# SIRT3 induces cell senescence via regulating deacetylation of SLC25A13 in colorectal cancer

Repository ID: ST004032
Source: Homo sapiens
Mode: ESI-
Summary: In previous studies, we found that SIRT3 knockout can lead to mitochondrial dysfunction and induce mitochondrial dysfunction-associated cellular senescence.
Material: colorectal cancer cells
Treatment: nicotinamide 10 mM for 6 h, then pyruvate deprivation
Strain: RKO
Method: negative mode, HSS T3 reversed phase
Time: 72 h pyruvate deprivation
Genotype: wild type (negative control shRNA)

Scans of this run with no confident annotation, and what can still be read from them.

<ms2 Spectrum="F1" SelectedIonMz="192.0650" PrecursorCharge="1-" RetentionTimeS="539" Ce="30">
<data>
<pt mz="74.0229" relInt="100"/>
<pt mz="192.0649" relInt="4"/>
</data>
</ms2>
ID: Best ion formula, uncertain: C10H10NO3-. A better scan would help confirm this. Much of the strong signal is not assigned to this ion.

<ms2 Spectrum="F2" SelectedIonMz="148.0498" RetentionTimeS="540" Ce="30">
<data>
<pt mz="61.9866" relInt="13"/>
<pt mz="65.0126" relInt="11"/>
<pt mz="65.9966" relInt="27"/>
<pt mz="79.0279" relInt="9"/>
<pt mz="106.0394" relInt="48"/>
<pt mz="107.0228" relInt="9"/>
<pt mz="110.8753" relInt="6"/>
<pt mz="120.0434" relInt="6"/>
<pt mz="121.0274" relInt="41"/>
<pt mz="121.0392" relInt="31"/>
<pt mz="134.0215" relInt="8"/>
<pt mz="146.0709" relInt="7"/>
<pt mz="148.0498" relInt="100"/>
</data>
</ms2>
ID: Mass differences fit HCN to 121.0392, C2H2O to 106.0394. No formula scored well. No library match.

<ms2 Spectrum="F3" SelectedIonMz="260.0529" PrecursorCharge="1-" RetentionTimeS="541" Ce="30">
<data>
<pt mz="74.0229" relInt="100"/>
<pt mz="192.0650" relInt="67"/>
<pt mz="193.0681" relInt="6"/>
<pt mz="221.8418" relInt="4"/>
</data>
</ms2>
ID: Ion formula C11H11NNaO5-; adduct and structure open. This ion alone may not settle the call.

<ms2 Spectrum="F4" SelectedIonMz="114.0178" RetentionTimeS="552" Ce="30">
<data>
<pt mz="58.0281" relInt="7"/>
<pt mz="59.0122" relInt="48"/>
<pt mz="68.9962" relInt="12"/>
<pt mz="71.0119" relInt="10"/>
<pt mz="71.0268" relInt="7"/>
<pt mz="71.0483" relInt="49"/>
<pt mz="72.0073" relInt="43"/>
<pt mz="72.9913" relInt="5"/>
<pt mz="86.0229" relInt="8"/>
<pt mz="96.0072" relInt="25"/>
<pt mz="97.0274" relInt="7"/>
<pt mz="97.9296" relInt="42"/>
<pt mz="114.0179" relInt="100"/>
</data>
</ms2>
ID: Mass differences fit H2O to 96.0072, C2H2O to 72.0073, HNCO to 71.0119, CH3NO to 68.9962. No formula scored well. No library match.

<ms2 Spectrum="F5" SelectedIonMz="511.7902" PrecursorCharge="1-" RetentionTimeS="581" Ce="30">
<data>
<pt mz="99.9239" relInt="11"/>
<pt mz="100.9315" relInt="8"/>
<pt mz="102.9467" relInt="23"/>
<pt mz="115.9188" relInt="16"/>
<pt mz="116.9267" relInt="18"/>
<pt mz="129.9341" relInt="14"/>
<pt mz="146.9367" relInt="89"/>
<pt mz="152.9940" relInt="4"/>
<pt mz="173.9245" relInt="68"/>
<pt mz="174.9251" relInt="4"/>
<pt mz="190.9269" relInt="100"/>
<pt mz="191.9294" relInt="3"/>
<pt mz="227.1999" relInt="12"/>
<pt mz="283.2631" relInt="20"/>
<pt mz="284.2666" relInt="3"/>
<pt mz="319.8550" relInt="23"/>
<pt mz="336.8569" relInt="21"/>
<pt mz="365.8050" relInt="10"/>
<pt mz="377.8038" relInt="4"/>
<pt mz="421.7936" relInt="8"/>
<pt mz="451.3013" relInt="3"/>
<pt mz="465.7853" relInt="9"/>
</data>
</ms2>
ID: Reads as inorganic or metal-containing ion.

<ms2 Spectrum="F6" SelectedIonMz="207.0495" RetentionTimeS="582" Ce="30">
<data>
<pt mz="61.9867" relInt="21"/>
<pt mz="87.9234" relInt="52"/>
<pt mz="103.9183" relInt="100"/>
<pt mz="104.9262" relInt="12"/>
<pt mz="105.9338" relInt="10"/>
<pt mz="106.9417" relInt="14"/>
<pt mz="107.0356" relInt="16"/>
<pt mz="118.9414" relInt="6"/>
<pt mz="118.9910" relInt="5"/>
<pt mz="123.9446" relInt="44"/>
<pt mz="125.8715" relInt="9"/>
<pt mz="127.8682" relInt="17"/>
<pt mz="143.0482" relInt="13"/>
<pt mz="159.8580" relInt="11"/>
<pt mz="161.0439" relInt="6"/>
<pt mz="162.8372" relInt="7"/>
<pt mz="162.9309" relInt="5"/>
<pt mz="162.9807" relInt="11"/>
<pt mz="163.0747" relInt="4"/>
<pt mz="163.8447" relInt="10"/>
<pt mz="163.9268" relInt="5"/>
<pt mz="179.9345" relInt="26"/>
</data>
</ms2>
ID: Reads as inorganic or metal-containing ion. The spectrum may be mixed.

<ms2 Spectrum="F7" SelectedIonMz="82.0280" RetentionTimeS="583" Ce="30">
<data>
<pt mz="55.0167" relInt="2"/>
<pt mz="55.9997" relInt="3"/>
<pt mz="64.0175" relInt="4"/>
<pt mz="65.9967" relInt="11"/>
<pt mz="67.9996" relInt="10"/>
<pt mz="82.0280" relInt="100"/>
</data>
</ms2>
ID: Mass differences fit H2O to 64.0175, HCN to 55.0167. No formula scored well. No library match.

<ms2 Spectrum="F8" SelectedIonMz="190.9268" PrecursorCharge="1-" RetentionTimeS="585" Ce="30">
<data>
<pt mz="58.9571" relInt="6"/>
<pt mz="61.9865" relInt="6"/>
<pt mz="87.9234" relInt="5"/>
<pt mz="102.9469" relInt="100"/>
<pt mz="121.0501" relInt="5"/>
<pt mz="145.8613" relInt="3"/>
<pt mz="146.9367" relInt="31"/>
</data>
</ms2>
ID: Reads as inorganic or metal-containing ion.
